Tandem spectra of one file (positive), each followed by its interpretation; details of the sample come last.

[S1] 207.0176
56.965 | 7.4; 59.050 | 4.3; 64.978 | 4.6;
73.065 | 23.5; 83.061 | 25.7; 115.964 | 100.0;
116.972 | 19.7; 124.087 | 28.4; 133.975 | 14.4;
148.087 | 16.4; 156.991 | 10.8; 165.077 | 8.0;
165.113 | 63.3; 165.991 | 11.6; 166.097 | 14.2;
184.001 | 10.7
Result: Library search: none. No formula scored well. By mass alone: 83.061 C4H7N2+. It comes off at 30.8 min.

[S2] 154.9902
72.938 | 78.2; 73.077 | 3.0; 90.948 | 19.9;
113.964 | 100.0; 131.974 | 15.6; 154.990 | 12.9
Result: Likely inorganic or metal-containing ion. It comes off at 30.8 min.

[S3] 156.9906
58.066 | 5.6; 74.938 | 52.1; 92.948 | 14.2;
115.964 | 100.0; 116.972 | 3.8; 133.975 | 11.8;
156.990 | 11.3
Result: Likely inorganic or metal-containing ion. It comes off at 30.8 min.

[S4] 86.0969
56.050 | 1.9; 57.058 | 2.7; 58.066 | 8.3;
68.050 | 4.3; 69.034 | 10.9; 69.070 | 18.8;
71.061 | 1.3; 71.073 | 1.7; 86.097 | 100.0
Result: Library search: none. No formula scored well. Neutral losses: NH3 to 69.070, C2H4 to 58.066. It comes off at 30.8 min.

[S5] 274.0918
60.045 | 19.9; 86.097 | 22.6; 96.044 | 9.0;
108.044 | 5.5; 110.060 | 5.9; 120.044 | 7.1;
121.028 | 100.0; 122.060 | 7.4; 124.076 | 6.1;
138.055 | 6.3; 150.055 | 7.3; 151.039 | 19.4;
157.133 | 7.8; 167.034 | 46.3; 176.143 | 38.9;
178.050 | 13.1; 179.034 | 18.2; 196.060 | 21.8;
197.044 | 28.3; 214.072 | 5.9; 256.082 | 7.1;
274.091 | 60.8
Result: C11H16NO7+; most likely C11H19NO9 as [M+H-2H2O]+. No structure assigned. Class: Organooxygen compounds. It comes off at 30.8 min.
Fragment ions: 274.091: precursor; 256.082: C11H14NO6+ (loss of H2O); 197.044: C9H9O5+ (loss of C2H7NO2); 196.060: C9H10NO4+ (loss of C2H6O3); 179.034: C9H7O4+ (loss of C2H9NO3); 178.050: C9H8NO3+ (loss of C2H8O4); 167.034: C8H7O4+ (loss of C3H9NO3); 151.039: C8H7O3+ (loss of C3H9NO4); 150.055: C8H8NO2+ (loss of C3H8O5); 138.055: C7H8NO2+ (loss of C4H8O5); 124.076: C7H10NO+ (loss of C4H6O6); 122.060: C7H8NO+ (loss of C4H8O6); 121.028: C7H5O2+ (loss of C4H11NO5); 120.044: C7H6NO+ (loss of C4H10O6); 110.060: C6H8NO+ (loss of C5H8O6); 108.044: C6H6NO+ (loss of C5H10O6); 96.044: C5H6NO+ (loss of C6H10O6); 86.097: C5H12N+ (loss of C6H4O7); 60.045: C2H6NO+
Possible structures (probability): N-acetylneuraminate, CC(=O)NC1C(O)CC(O)(C(=O)O)OC1C(O)C(O)CO as [M+H-2H2O]+ (30%); 5-N-Acetyl-2-deoxy-2,3-didehydro-neuraminic acid, CC(=O)NC1C(O)C=C(C(=O)O)OC1C(O)C(O)CO as [M+H-H2O]+ (21%); N-acetyl-2,7-anhydro-alpha-neuraminic acid, CC(=O)NC1C(O)CC2(C(=O)O)OC(C(O)CO)C1O2 as [M+H-H2O]+ (4%); CC(=O)NC1C2CC(O)(OC1C(O)C(O)CO)C(=O)O2 as [M+H-H2O]+ (4%); not listed (41%)

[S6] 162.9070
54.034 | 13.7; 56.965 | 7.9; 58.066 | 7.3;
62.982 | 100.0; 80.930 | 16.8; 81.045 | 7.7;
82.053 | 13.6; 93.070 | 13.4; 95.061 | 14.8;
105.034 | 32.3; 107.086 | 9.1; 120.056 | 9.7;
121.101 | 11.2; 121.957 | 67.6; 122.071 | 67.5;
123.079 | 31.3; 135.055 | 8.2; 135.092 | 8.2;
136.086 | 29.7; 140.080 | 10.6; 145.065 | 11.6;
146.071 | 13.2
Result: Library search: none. No formula scored well. It comes off at 30.8 min.

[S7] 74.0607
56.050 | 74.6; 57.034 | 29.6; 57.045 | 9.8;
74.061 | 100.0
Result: Best ion formula, uncertain: C3H8NO+. It comes off at 30.8 min.
Fragment ions: 74.061: precursor; 57.034: C3H5O+ (loss of NH3); 56.050: C3H6N+ (loss of H2O)
Possible structures for C3H7NO [M+H]+ (probability): 2-aminoprop-2-en-1-ol, C=C(N)CO (15%); N-Methylacetamide, CNC(C)=O (11%); Propanamide, CCC(N)=O (9%); 3-aminoprop-2-en-1-ol, NC=CCO (8%); Aminoacetone, CC(=O)CN (7%); not listed (50%)

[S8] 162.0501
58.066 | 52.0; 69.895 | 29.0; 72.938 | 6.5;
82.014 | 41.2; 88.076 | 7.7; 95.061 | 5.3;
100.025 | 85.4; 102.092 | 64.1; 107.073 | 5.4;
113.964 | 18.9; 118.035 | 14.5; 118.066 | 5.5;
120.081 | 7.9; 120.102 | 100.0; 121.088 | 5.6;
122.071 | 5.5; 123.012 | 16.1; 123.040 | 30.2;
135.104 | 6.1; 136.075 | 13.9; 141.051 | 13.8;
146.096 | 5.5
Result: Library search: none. No formula scored well. By mass alone: 95.061 C5H7N2+. It comes off at 30.9 min.

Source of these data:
Mass spectrometer: Q Exactive Plus
This injection: method: C8 reverse phase, positive mode ddMS2, Q Exactive Plus; run type: blank
Data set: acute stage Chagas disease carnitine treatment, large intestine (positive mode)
